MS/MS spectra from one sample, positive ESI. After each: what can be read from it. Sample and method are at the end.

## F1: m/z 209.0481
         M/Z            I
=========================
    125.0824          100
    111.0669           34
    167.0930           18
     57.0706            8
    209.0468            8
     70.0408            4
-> Low-mass fragments fit 111.0669 C4H7N4+. Retention time: 15.4 min.

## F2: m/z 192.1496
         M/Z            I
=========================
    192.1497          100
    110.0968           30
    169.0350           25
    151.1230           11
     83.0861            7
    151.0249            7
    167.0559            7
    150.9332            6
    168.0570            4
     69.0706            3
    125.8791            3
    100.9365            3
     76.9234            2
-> Best ion formula, uncertain: C11H18N3+. Retention time: 15.5 min.

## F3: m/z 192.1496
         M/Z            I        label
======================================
    192.1498          100 C11H18N3+ precursor
    110.0969           41 C7H12N+ (C4H6N2 lost)
    169.0350           26
    151.1231           12 C9H15N2+ (C2H3N lost)
     83.0860           10     C6H11+
    150.9324            7
    100.9360            6
    167.0556            6
    151.0244            5
     69.0706            3      C5H9+
     55.0682            3
-> Best ion formula, uncertain: C11H18N3+. Confidence 0.57. Retention time: 15.4 min.
Possible structures for C11H17N3 [M+H]+ (probability): 0.14 2-cyclohexyl-4,6-dimethyl-1,3,5-triazine, Cc1nc(C)nc(C2CCCCC2)n1 | 0.86 none of these

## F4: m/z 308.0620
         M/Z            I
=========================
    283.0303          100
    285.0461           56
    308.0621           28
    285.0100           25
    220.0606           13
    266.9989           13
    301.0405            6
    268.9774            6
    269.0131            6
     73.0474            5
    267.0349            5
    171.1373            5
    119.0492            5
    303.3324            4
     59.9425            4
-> Reads as metal adduct ion. Confidence 0.62. Retention time: 15.5 min.

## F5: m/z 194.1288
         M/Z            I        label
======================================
    194.1292          100 C10H16N3O+ precursor
    112.0760           25 C6H10NO+ (C4H6N2 lost)
     71.0495           13     C4H7O+
     84.0813            8    C5H10N+
     82.0658            7     C5H8N+
    153.1028            6 C8H13N2O+ (C2H3N lost)
     55.0551            6      C4H7+
    149.0590            5
-> C10H16N3O+; most likely C10H15N3O as [M+H]+. No structure assigned. Confidence 0.71. Retention time: 15.4 min.

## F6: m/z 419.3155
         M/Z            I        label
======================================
     71.0862          100     C5H11+
    149.0235           80    C8H5O3+
     57.0706           52      C4H9+
     85.1018           47     C6H13+
    269.8347            3
-> C26H43O4+; most likely C26H42O4 as [M+H]+. No structure assigned. Likely class: Benzene and substituted derivatives. Confidence 0.98. Retention time: 15.4 min.
Possible structures for C26H42O4 [M+H]+ (probability): 0.30 Diisononyl phthalate, CC(C)CCCCCCOC(=O)c1ccccc1C(=O)OCCCCCCC(C)C | 0.05 Bis(3,5,5-trimethylhexyl) phthalate, CC(CCOC(=O)c1ccccc1C(=O)OCCC(C)CC(C)(C)C)CC(C)(C)C | 0.03 bis(2,4-dimethylheptyl) benzene-1,2-dicarboxylate, CCCC(C)CC(C)COC(=O)c1ccccc1C(=O)OCC(C)CC(C)CCC | 0.62 none of these

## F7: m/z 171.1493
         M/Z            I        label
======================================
     89.0715          100 C3H9N2O+ (C6H10 lost)
    171.1493           92 C9H19N2O+ precursor
     72.0451           86 C3H6NO+ (C6H13N lost)
     83.0861           25 C6H11+ (C3H8N2O lost)
    130.0683           11
     55.0549           11      C4H7+
     91.0577            8
     73.0473            8
-> C9H19N2O+; most likely C9H18N2O as [M+H]+. No structure assigned. Confidence 0.89. Retention time: 15.5 min.
Possible structures for C9H18N2O [M+H]+ (probability): 0.14 3-Cyclohexyl-1,1-dimethylurea, CN(C)C(=O)NC1CCCCC1 | 0.86 none of these

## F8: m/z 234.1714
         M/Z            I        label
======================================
    161.0822          100 C8H9N4+ (C4H11N lost)
    137.0823           69 C6H9N4+ (C6H11N lost)
    178.1089           31 C8H12N5+ (C4H8 lost)
     57.0706           27      C4H9+
    227.0226           27
     95.0609           20    C5H7N2+
    234.1712           17 C12H20N5+ precursor
    211.0267           16
    218.2682           15
    120.0562            9    C6H6N3+
    179.0921            7
    193.0504            6
     68.0501            6     C4H6N+
    193.1445            5
    219.1372            5
     96.0560            4    C4H6N3+
     98.0970            4    C6H12N+
    149.0829            4
-> C12H20N5+; most likely C12H19N5 as [M+H]+. No structure assigned. Confidence 0.75. Retention time: 15.5 min.

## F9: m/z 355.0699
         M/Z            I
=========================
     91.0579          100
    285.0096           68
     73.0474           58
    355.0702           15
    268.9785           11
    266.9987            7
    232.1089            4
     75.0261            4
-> Reads as siloxane background ion. Confidence 0.95. Retention time: 15.5 min.

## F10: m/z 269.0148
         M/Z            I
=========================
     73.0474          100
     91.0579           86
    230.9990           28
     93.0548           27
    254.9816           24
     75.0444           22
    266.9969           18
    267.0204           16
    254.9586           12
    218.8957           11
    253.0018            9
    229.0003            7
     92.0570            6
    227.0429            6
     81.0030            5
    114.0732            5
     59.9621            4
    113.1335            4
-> Unassigned. Retention time: 15.6 min.

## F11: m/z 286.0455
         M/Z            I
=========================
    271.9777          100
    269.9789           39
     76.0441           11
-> Reads as inorganic or metal-containing ion. A better scan would help confirm this. Confidence 0.78. Retention time: 15.4 min.

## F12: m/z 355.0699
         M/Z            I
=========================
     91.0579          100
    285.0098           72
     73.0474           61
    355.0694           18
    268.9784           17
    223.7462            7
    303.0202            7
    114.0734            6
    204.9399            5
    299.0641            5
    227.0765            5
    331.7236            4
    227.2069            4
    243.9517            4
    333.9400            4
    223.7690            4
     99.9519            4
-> Reads as siloxane background ion. Confidence 0.95. Retention time: 15.6 min.

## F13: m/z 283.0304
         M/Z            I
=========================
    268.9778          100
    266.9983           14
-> Reads as inorganic or metal-containing ion. Confidence 0.80. Retention time: 15.4 min.

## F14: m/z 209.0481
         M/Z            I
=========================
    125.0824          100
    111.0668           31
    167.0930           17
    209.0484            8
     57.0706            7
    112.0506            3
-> Low-mass fragments fit 111.0668 C4H7N4+. Retention time: 15.5 min.

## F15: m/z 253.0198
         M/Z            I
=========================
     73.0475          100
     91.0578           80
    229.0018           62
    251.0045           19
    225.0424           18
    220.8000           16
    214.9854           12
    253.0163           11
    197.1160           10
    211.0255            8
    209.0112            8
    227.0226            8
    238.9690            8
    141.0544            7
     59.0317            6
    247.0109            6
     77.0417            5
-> Likely iron adduct ion: FeC7H17O4S+. Confidence 0.92. Retention time: 15.4 min.

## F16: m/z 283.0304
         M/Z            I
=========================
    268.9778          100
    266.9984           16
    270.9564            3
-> Reads as inorganic or metal-containing ion. Confidence 0.80. Retention time: 15.3 min.

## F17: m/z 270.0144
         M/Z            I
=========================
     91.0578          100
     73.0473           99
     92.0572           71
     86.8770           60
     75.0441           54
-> Reads as siloxane background ion. A better scan would help confirm this. Confidence 0.93. Retention time: 15.5 min.

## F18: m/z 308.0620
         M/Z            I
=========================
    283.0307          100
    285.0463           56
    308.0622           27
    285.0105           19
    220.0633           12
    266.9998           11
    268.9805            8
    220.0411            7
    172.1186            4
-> Reads as metal adduct ion. Confidence 0.62. Retention time: 15.4 min.

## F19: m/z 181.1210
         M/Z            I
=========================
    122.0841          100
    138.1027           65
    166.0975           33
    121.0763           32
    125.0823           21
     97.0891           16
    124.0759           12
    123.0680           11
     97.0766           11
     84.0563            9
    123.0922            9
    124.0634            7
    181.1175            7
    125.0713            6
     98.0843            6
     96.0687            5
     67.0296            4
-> Low-mass fragments fit 138.1027 C7H12N3+, 125.0823 C5H9N4+, 125.0713 C6H9N2O+, 124.0759 C7H10NO+, 123.0922 C7H11N2+, 121.0763 C7H9N2+, 84.0563 C3H6N3+. Retention time: 15.4 min.

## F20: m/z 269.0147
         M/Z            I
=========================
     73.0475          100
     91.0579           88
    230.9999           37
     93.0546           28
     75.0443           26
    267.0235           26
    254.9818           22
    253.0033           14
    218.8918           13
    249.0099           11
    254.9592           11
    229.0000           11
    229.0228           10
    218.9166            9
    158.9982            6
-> Neutral losses: HF to 249.0099. Retention time: 15.4 min.

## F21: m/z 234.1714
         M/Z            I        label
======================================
    161.0821          100 C8H9N4+ (C4H11N lost)
    137.0821           76 C6H9N4+ (C6H11N lost)
    178.1090           45 C8H12N5+ (C4H8 lost)
    227.0222           36
     57.0706           32      C4H9+
    211.0270           25
     95.0608           23    C5H7N2+
    218.2645           20
    234.1703           14 C12H20N5+ precursor
    120.0556            8    C6H6N3+
    179.0936            6
    193.0521            6
     98.0961            6    C6H12N+
    170.0372            5
     96.0560            5    C4H6N3+
    193.1437            5
    229.0017            5
     68.0500            5     C4H6N+
-> C12H20N5+; most likely C12H19N5 as [M+H]+. No structure assigned. Confidence 0.75. Retention time: 15.4 min.

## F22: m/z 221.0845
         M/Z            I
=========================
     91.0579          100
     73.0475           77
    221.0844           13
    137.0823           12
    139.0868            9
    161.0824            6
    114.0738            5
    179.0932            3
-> Reads as metal adduct ion. Confidence 0.97. Retention time: 15.5 min.

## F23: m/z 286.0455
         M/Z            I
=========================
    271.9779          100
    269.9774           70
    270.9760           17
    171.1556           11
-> Reads as inorganic or metal-containing ion. A better scan would help confirm this. Confidence 0.78. Retention time: 15.5 min.

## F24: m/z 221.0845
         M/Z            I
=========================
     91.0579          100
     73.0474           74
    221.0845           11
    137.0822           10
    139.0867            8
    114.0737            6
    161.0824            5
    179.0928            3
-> Reads as metal adduct ion. Confidence 0.97. Retention time: 15.5 min.

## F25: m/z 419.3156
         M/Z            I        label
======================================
     71.0862          100     C5H11+
    149.0235           96    C8H5O3+
     57.0706           52      C4H9+
     85.1018           48     C6H13+
    303.3226            4
    203.1783            3
    344.9457            3
-> C26H43O4+; most likely C26H42O4 as [M+H]+. No structure assigned. Confidence 0.98. Retention time: 15.5 min.
Possible structures for C26H42O4 [M+H]+ (probability): 0.30 Diisononyl phthalate, CC(C)CCCCCCOC(=O)c1ccccc1C(=O)OCCCCCCC(C)C | 0.05 Bis(3,5,5-trimethylhexyl) phthalate, CC(CCOC(=O)c1ccccc1C(=O)OCCC(C)CC(C)(C)C)CC(C)(C)C | 0.03 bis(2,4-dimethylheptyl) benzene-1,2-dicarboxylate, CCCC(C)CC(C)COC(=O)c1ccccc1C(=O)OCC(C)CC(C)CCC | 0.62 none of these

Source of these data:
Source given for the study: environmental samples
MS platform: Q Exactive HF
Preparation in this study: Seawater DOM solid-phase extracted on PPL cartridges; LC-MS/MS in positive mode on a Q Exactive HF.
Sample metadata: extract: PPL solid-phase extraction; setting: incubation experiment E1; material: seawater dissolved organic matter; method: LC-MS/MS positive mode, Q Exactive HF
Data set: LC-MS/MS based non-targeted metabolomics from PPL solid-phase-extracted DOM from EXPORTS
